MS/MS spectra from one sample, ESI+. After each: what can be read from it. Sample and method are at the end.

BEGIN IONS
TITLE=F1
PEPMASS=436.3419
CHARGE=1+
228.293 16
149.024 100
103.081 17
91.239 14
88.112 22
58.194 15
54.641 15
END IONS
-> Tentative composition C26H46NO4+. Class: Benzene and substituted derivatives. (p = 0.86). Eluted at 21.0 min. CE 30.
Annotated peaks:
  149.024 = C8H5O3+

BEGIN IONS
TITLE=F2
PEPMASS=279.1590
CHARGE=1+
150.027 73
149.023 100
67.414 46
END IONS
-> The ion is C16H23O4+. This scan alone may not settle the call. Some main peaks are unassigned, so the spectrum may be mixed. Eluted at 20.9 min. CE 30.

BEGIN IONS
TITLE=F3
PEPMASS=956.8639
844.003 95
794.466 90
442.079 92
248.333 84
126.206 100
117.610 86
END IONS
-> Tentative composition C61H114NO6+. Some main peaks are unassigned, so the spectrum may be mixed. Eluted at 21.0 min. CE 30.

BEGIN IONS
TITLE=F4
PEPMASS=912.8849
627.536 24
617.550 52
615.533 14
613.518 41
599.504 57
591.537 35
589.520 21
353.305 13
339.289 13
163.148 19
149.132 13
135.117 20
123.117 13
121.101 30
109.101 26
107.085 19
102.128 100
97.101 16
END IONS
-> Small ions: 163.148 C12H19+, 149.132 C11H17+, 135.117 C10H15+, 123.117 C9H15+, 121.101 C9H13+, 109.101 C8H13+, 107.085 C8H11+, 102.128 C6H16N+, 97.101 C7H13+. The spectrum may be mixed. Eluted at 21.0 min. CE 30.

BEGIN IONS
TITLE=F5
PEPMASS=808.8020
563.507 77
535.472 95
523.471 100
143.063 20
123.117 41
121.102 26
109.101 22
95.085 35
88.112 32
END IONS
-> Small ions: 123.117 C9H15+, 109.101 C8H13+, 95.085 C7H11+, 88.112 C5H14N+. The spectrum may be mixed. Eluted at 21.0 min. CE 30.

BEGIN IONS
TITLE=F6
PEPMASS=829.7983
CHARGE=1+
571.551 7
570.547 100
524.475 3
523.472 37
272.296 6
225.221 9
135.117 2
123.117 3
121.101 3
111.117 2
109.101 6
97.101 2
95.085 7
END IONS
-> Small ions: 109.101 C8H13+, 95.085 C7H11+. Eluted at 20.9 min. CE 30.

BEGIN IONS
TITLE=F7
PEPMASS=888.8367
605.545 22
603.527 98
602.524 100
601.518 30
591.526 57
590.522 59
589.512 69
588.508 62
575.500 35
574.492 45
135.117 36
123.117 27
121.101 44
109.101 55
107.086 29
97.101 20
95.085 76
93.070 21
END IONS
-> Tentative composition C57H110NO5+. Another ion of the same compound would help confirm this. Eluted at 20.9 min. CE 30.

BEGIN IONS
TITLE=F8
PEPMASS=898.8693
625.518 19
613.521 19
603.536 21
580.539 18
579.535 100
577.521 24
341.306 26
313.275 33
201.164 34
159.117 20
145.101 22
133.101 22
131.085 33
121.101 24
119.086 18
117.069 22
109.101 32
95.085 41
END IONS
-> Small ions: 159.117 C12H15+, 145.101 C11H13+, 133.101 C10H13+, 131.085 C10H11+, 121.101 C9H13+, 119.086 C9H11+, 117.069 C9H9+, 109.101 C8H13+, 95.085 C7H11+. The spectrum may be mixed. Eluted at 21.0 min. CE 30.

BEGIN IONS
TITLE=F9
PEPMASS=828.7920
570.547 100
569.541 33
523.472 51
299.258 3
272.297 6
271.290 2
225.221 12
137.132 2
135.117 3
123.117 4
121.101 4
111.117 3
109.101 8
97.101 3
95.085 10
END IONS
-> Small ions: 109.101 C8H13+, 95.085 C7H11+. Eluted at 21.0 min. CE 30.

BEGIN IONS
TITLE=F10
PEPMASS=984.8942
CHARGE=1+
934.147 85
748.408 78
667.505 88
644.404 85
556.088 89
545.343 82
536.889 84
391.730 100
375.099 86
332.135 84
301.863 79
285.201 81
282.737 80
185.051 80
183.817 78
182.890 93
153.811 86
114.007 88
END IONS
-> Tentative composition C63H118NO6+. This scan alone may not settle the call. Some main peaks are unassigned, so the spectrum may be mixed. Eluted at 21.0 min. CE 30.

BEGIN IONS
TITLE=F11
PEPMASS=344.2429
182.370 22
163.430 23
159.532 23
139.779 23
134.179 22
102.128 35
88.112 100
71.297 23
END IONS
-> Tentative composition C18H34NO5+. Some main peaks are unassigned, so the spectrum may be mixed. Eluted at 20.9 min. CE 30.

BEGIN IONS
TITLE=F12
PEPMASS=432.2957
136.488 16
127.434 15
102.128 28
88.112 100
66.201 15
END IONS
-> Tentative composition C22H42NO7+. (p = 0.69) The spectrum may be mixed. Eluted at 21.0 min. CE 30.
Possible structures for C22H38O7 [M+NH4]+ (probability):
  Ascorbyl palmitate, CCCCCCCCCCCCCCCC(=O)OCC(O)C1OC(=O)C(O)=C1O (30%)
  none of these (70%)
Annotated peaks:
  102.128 = C6H16N+
  88.112 = C5H14N+

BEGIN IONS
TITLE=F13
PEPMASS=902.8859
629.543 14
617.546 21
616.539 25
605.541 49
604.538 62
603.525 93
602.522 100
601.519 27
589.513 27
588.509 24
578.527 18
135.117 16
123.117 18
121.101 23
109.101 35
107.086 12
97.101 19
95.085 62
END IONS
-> Small ions: 135.117 C10H15+, 123.117 C9H15+, 121.101 C9H13+, 109.101 C8H13+, 107.086 C8H11+, 97.101 C7H13+, 95.085 C7H11+. The spectrum may be mixed. Eluted at 21.0 min. CE 30.

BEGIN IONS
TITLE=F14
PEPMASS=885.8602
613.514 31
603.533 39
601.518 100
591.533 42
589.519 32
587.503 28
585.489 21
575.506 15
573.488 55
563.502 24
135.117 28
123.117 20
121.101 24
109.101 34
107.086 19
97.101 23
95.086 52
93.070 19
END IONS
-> Small ions: 135.117 C10H15+, 123.117 C9H15+, 121.101 C9H13+, 109.101 C8H13+, 107.086 C8H11+, 97.101 C7H13+, 95.086 C7H11+, 93.070 C7H9+. Eluted at 21.0 min. CE 30.

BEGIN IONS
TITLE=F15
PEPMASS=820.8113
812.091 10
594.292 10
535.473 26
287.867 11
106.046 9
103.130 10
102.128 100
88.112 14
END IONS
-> Small ions: 102.128 C6H16N+, 88.112 C5H14N+. Eluted at 21.0 min. CE 30.

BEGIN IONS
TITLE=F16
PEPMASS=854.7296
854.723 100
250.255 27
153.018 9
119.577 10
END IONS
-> Tentative composition C53H98NaO6+. The selected precursor is its M+1 isotope peak. The spectrum may be mixed. Eluted at 21.0 min. CE 30.

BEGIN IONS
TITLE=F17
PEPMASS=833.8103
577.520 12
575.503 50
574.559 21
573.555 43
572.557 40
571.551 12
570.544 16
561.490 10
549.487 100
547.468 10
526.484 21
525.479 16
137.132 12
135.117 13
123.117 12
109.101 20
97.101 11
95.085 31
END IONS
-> Small ions: 137.132 C10H17+, 135.117 C10H15+, 123.117 C9H15+, 109.101 C8H13+, 97.101 C7H13+, 95.085 C7H11+. Eluted at 21.0 min. CE 30.

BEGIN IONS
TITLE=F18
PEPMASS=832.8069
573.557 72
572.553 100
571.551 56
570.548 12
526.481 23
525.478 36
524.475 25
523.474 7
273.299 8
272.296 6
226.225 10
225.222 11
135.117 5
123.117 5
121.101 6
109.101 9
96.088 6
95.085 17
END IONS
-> Small ions: 123.117 C9H15+, 121.101 C9H13+, 109.101 C8H13+, 95.085 C7H11+. Eluted at 21.0 min. CE 30.

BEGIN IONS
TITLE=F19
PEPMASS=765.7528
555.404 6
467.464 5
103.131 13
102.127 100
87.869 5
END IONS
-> Tentative composition C49H98NO4+. The selected precursor is its M+1 isotope peak. (p = 0.63) The spectrum may be mixed. Eluted at 21.0 min. CE 30.

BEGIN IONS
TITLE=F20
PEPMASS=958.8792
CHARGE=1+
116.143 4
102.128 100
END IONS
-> Tentative composition C61H116NO6+. Class: Glycerolipids. (p = 0.83). Eluted at 21.0 min. CE 30.

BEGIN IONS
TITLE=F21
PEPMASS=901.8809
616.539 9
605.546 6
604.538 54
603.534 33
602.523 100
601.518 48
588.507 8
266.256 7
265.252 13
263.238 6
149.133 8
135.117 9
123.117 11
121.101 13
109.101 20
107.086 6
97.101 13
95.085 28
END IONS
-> Small ions: 149.133 C11H17+, 135.117 C10H15+, 123.117 C9H15+, 121.101 C9H13+, 109.101 C8H13+, 107.086 C8H11+, 97.101 C7H13+, 95.085 C7H11+. The spectrum may be mixed. Eluted at 21.0 min. CE 30.

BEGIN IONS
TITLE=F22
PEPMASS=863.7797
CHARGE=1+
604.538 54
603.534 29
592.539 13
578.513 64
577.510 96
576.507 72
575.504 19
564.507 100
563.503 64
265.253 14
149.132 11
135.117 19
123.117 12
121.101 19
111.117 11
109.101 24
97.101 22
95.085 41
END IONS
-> The ion is C53H103N2O6+. Another ion of the same compound would help confirm this. (p = 0.96). Eluted at 21.0 min. CE 30.
Annotated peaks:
  603.534 = C39H71O4+
  578.513 = C36H68NO4+
  575.504 = C37H67O4+
  563.503 = C36H67O4+
  265.253 = C18H33O+
  149.132 = C11H17+
  135.117 = C10H15+
  123.117 = C9H15+
  121.101 = C9H13+
  111.117 = C8H15+
  109.101 = C8H13+
  97.101 = C7H13+
  95.085 = C7H11+

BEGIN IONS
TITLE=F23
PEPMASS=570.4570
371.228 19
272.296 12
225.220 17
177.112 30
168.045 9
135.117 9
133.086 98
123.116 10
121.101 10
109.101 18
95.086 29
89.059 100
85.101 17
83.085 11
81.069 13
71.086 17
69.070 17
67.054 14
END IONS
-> Likely formula C29H60O9 ([M+NH4]+, ion C29H64NO9+). This scan alone may not settle the call. (p = 0.86). Eluted at 21.0 min. CE 30.
Possible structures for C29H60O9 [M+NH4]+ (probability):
  CCCCCCCCCCCCCOCCOCCOCCOCCOCCOCCOCCOCCO (29%)
  CC(C)CCCCCCCCCCOCCOCCOCCOCCOCCOCCOCCOCCO (4%)
  CCCCCCCCCCCCOCC(C)OCCOCCOCCOCCOCCOCCOCCO (3%)
  none of these (64%)
Annotated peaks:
  177.112 = C8H17O4+
  135.117 = C10H15+
  133.086 = C6H13O3+
  123.116 = C9H15+
  121.101 = C9H13+
  109.101 = C8H13+
  95.086 = C7H11+
  89.059 = C4H9O2+
  85.101 = C6H13+
  83.085 = C6H11+
  81.069 = C6H9+
  71.086 = C5H11+
  69.070 = C5H9+
  67.054 = C5H7+

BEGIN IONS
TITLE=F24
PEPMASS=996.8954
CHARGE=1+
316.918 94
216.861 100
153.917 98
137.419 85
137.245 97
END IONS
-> Tentative composition C64H118NO6+. Some main peaks are unassigned, so the spectrum may be mixed. Eluted at 21.0 min. CE 30.

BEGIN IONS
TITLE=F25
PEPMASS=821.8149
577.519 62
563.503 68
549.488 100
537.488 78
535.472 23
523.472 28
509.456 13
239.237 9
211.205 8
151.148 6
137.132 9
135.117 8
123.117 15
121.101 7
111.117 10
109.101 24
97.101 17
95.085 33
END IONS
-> Small ions: 151.148 C11H19+, 137.132 C10H17+, 135.117 C10H15+, 123.117 C9H15+, 121.101 C9H13+, 111.117 C8H15+, 109.101 C8H13+, 97.101 C7H13+, 95.085 C7H11+. Eluted at 21.0 min. CE 30.

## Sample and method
Species: Caenorhabditis elegans
Instrument: Thermo Orbitrap ID-X Tribrid
Method: positive mode lipidomics, C18
Time: day 1 adult
Medium: NGM plates with OP50, 51 mM NaCl
Material: whole worms (day 1 adults)
Genotype: osm-8(dr170) mutant
Run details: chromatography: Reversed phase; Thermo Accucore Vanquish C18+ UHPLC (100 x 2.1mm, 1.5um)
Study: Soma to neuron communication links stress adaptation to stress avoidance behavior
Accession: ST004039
